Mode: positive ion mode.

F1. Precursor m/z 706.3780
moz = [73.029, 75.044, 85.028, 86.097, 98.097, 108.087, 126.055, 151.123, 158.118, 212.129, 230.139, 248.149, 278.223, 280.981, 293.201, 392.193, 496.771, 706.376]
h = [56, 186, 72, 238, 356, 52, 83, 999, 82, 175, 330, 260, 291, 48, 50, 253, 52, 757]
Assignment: Fragments with one fitting formula: 158.118 C8H16NO2+, 151.123 C9H15N2+, 126.055 C6H8NO2+, 98.097 C6H12N+, 86.097 C5H12N+, 85.028 C4H5O2+, 75.044 C3H7O2+, 73.029 C3H5O2+. Possible markers: 86.097 (leucine or isoleucine immonium). RT = 60 s

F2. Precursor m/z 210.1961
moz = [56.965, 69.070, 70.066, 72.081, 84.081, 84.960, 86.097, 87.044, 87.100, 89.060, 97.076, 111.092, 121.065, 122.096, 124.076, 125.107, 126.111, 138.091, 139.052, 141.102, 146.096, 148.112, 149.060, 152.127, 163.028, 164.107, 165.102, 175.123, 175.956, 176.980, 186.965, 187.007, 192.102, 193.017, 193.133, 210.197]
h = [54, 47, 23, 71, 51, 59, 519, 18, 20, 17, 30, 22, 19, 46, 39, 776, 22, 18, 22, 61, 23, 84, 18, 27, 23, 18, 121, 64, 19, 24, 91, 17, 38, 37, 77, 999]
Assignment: Ion formula probably C12H24N3+. RT = 57 s.
Peak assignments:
m/z 210.197 C12H24N3+ (precursor)
m/z 125.107 C7H13N2+
m/z 122.096 C8H12N+
m/z 86.097 C5H12N+
m/z 84.081 C5H10N+
m/z 72.081 C4H10N+
m/z 69.070 C5H9+

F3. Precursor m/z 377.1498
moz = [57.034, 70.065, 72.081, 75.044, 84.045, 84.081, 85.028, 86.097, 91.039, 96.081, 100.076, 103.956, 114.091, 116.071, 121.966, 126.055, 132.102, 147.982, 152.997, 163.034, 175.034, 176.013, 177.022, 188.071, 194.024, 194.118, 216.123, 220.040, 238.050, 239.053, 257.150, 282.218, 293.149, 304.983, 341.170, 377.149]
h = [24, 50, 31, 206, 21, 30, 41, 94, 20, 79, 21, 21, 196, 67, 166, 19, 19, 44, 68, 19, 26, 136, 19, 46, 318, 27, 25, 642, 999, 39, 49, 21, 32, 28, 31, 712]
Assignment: Fragments with one fitting formula: 116.071 C5H10NO2+, 114.091 C6H12NO+, 96.081 C6H10N+, 86.097 C5H12N+, 75.044 C3H7O2+, 70.065 C4H8N+. RT = 41 s

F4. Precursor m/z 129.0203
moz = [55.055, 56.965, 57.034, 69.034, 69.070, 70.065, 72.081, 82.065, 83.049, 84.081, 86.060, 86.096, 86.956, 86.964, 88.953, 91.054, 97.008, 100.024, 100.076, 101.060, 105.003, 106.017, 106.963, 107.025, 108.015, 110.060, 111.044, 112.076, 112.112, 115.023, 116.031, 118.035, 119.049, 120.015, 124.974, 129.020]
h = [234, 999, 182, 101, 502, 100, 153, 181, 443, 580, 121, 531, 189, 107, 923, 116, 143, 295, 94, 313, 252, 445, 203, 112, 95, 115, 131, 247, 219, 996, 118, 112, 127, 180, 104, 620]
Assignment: Fragments with one fitting formula: 69.034 C4H5O+, 57.034 C3H5O+. RT = 56 s

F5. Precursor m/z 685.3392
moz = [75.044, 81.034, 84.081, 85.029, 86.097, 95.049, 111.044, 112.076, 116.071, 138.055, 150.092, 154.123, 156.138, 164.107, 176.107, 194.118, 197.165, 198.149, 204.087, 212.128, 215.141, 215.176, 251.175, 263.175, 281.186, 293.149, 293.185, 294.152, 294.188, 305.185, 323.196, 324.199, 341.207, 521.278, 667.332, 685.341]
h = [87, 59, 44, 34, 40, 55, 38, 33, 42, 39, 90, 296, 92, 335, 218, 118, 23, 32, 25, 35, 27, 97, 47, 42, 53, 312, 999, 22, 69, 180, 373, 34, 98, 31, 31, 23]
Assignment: Fragments with one fitting formula: 164.107 C10H14NO+, 156.138 C9H18NO+, 154.123 C9H16NO+, 150.092 C9H12NO+, 95.049 C6H7O+, 81.034 C5H5O+, 75.044 C3H7O2+. Formula candidates: C29H53N2O16+, score 0.26. RT = 28 s

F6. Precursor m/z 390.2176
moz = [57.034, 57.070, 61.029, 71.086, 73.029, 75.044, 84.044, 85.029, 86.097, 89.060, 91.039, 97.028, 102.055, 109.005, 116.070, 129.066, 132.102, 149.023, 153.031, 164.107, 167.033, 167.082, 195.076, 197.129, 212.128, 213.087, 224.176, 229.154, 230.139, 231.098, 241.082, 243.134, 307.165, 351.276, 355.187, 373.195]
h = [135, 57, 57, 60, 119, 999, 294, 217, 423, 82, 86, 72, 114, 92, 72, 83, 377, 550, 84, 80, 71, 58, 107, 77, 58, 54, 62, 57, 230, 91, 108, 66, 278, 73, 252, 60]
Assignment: Fragments with one fitting formula: 164.107 C10H14NO+, 132.102 C6H14NO2+, 116.070 C5H10NO2+, 102.055 C4H8NO2+, 97.028 C5H5O2+, 91.039 C3H7O3+, 89.060 C4H9O2+, 86.097 C5H12N+, 85.029 C4H5O2+, 84.044 C4H6NO+, 75.044 C3H7O2+, 73.029 C3H5O2+, 71.086 C5H11+, 61.029 C2H5O2+, 57.070 C4H9+, 57.034 C3H5O+. Possible markers: 86.097 (leucine or isoleucine immonium), 84.044 (glutamate or glutamine fragment). RT = 65 s

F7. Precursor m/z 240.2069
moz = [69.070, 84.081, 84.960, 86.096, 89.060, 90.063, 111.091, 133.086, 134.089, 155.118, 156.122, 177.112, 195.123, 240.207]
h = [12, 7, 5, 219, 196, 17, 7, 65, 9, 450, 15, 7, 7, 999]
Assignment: Ion formula probably C13H26N3O+. Another ion of the same compound would help confirm this. RT = 59 s.
Peak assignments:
m/z 240.207 C13H26N3O+ (precursor)
m/z 155.118 C8H15N2O+
m/z 86.096 C5H12N+

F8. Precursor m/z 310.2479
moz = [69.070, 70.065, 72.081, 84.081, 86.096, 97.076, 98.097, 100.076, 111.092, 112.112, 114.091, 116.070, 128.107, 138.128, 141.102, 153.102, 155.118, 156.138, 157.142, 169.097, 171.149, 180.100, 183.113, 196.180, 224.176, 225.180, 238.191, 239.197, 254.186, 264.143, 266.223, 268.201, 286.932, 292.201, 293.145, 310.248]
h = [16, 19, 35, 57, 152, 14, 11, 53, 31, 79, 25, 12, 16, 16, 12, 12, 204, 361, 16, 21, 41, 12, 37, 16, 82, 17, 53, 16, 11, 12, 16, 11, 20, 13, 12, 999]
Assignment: Ion formula probably C17H32N3O2+. RT = 69 s.
Peak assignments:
m/z 310.248 C17H32N3O2+ (precursor)
m/z 266.223 C15H28N3O+
m/z 238.191 C13H24N3O+
m/z 224.176 C12H22N3O+
m/z 196.180 C11H22N3+
m/z 183.113 C9H15N2O2+
m/z 171.149 C9H19N2O+
m/z 169.097 C8H13N2O2+
m/z 156.138 C9H18NO+
m/z 155.118 C8H15N2O+
m/z 138.128 C9H16N+
m/z 128.107 C7H14NO+
m/z 114.091 C6H12NO+
m/z 112.112 C7H14N+
m/z 111.092 C6H11N2+
m/z 100.076 C5H10NO+
m/z 86.096 C5H12N+
m/z 84.081 C5H10N+
m/z 72.081 C4H10N+
m/z 70.065 C4H8N+
m/z 69.070 C5H9+

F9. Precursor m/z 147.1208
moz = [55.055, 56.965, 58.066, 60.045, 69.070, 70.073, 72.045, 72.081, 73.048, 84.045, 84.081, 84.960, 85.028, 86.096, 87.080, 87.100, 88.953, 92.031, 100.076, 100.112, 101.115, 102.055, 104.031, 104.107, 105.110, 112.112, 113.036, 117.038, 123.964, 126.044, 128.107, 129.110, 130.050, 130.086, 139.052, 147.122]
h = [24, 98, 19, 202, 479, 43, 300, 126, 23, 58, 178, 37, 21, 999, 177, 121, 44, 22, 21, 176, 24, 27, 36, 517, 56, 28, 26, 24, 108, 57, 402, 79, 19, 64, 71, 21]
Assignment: Ion formula C7H16NO2+; adduct and structure open. The selected precursor is its M+1 isotope peak. RT = 37 s

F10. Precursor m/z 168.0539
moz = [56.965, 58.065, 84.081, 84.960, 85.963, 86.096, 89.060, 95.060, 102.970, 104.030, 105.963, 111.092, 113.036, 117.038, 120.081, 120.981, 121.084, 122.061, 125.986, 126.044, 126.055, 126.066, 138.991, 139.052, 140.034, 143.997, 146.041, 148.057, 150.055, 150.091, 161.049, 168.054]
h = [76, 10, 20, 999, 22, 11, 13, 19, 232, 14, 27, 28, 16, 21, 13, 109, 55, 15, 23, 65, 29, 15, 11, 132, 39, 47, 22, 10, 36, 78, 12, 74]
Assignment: Reads as metal adduct ion. RT = 44 s

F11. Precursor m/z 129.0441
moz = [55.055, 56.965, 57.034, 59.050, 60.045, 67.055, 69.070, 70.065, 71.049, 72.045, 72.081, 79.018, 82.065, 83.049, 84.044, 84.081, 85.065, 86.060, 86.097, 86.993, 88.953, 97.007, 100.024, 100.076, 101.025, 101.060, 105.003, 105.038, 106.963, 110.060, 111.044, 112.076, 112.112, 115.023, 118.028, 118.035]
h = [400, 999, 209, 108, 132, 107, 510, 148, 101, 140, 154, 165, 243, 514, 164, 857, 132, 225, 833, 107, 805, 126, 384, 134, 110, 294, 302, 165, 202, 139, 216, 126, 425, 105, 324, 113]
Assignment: Fragments with one fitting formula: 84.044 C4H6NO+, 83.049 C5H7O+, 72.045 C3H6NO+, 71.049 C4H7O+, 60.045 C2H6NO+, 59.050 C3H7O+, 57.034 C3H5O+, 55.055 C4H7+. Possible markers: 84.044 (glutamate or glutamine fragment). RT = 37 s

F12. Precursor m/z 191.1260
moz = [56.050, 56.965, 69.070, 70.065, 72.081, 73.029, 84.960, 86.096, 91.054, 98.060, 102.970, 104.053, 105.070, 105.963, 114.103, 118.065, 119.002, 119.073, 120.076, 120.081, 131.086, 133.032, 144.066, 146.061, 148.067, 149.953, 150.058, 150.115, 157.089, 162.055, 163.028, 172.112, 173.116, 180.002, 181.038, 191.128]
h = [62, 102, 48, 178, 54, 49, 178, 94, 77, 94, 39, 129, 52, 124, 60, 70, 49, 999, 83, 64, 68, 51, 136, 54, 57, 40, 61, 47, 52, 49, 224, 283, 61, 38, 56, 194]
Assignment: Fragments with one fitting formula: 86.096 C5H12N+, 72.081 C4H10N+, 70.065 C4H8N+, 56.050 C3H6N+. Possible markers: 70.065 (proline immonium). RT = 58 s

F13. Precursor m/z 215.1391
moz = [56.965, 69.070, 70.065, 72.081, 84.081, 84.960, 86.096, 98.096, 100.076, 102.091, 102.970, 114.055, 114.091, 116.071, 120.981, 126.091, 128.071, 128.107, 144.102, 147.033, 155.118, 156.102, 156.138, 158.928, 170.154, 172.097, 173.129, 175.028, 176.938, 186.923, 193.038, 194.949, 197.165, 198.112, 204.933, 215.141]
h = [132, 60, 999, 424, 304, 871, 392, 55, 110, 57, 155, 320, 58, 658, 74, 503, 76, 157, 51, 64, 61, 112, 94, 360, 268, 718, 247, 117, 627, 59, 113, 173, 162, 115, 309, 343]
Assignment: Likely formula C10H18N2O3 ([M+H]+, ion C10H19N2O3+). Class: Carboxylic acids and derivatives. RT = 68 s.
Peak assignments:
m/z 215.141 C10H19N2O3+ (precursor)
m/z 198.112 C10H16NO3+
m/z 173.129 C8H17N2O2+
m/z 172.097 C8H14NO3+
m/z 156.138 C9H18NO+
m/z 156.102 C8H14NO2+
m/z 155.118 C8H15N2O+
m/z 144.102 C7H14NO2+
m/z 128.107 C7H14NO+
m/z 128.071 C6H10NO2+
m/z 126.091 C7H12NO+
m/z 116.071 C5H10NO2+
m/z 114.091 C6H12NO+
m/z 114.055 C5H8NO2+
m/z 102.091 C5H12NO+
m/z 100.076 C5H10NO+
m/z 98.096 C6H12N+
m/z 86.096 C5H12N+
m/z 84.081 C5H10N+
m/z 72.081 C4H10N+
m/z 70.065 C4H8N+
m/z 69.070 C5H9+

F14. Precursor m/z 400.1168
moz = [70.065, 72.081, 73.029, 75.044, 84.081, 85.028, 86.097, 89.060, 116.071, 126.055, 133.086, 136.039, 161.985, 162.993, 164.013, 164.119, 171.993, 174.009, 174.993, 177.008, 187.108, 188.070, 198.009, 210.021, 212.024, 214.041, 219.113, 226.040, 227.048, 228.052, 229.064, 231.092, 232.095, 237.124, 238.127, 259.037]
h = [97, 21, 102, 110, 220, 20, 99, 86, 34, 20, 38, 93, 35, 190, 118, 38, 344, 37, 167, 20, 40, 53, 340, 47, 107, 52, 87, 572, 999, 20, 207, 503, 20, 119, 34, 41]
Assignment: Formula candidates: C16H22N3O7S+, score 0.51. If right, neutral C16H21N3O7S, [M+H]+. If C16H22N3O7S+: fragments: 259.037 C9H11N2O5S+, 237.124 C12H17N2O3+, 229.064 C9H13N2O3S+, 227.048 C9H11N2O3S+, 219.113 C12H15N2O2+, 210.021 C9H8NO3S+, 188.070 C11H10NO2+, 187.108 C8H15N2O3+, 136.039 C7H6NO2+, 89.060 C4H9O2+, 86.097 C5H12N+, 84.081 C5H10N+, 75.044 C3H7O2+, 73.029 C3H5O2+, 70.065 C4H8N+. RT = 62 s

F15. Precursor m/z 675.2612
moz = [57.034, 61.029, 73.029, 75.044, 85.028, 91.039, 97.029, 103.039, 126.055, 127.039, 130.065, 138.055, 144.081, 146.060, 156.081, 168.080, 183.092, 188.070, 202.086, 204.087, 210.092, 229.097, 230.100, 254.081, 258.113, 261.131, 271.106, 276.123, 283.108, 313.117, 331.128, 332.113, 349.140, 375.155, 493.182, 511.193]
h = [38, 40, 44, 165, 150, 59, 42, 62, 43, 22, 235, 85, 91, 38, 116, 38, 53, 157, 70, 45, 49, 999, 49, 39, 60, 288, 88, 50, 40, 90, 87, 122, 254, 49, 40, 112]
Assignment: Ion formula probably C29H43N2O16+. RT = 38 s.
Peak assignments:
m/z 511.193 C23H31N2O11+
m/z 493.182 C23H29N2O10+
m/z 375.155 C19H23N2O6+
m/z 349.140 C17H21N2O6+
m/z 332.113 C17H18NO6+
m/z 331.128 C17H19N2O5+
m/z 313.117 C17H17N2O4+
m/z 276.123 C15H18NO4+
m/z 271.106 C15H15N2O3+
m/z 258.113 C15H16NO3+
m/z 229.097 C13H13N2O2+
m/z 210.092 C14H12NO+
m/z 204.087 C8H14NO5+
m/z 202.086 C12H12NO2+
m/z 188.070 C11H10NO2+
m/z 183.092 C12H11N2+
m/z 156.081 C11H10N+
m/z 144.081 C10H10N+
m/z 138.055 C7H8NO2+
m/z 130.065 C9H8N+
m/z 126.055 C6H8NO2+
m/z 103.039 C4H7O3+
m/z 97.029 C5H5O2+
m/z 91.039 C3H7O3+
m/z 85.028 C4H5O2+
m/z 75.044 C3H7O2+
m/z 73.029 C3H5O2+

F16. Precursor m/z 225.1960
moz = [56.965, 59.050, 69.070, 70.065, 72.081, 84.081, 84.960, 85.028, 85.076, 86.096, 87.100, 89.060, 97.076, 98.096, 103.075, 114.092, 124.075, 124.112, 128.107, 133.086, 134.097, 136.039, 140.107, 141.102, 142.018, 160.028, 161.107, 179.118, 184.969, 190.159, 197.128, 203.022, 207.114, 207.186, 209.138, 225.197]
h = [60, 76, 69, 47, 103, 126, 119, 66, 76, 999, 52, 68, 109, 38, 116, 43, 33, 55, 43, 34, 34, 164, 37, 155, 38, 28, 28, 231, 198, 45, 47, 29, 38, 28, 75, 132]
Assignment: Ion formula probably C13H25N2O+. RT = 74 s.
Peak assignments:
m/z 225.197 C13H25N2O+ (precursor)
m/z 190.159 C13H20N+
m/z 141.102 C7H13N2O+
m/z 128.107 C7H14NO+
m/z 124.112 C8H14N+
m/z 114.092 C6H12NO+
m/z 97.076 C5H9N2+
m/z 86.096 C5H12N+
m/z 85.076 C4H9N2+
m/z 84.081 C5H10N+
m/z 72.081 C4H10N+
m/z 70.065 C4H8N+
m/z 69.070 C5H9+
m/z 59.050 C3H7O+

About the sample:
Source: Homo sapiens
Mass spectrometer: Q Exactive
Study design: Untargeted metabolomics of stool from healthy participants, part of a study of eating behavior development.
Clinical group: healthy
Method: C18 RP-UHPLC, Q Exactive, positive mode
Extract: ethanol-water (9:1)
Material: stool
Title: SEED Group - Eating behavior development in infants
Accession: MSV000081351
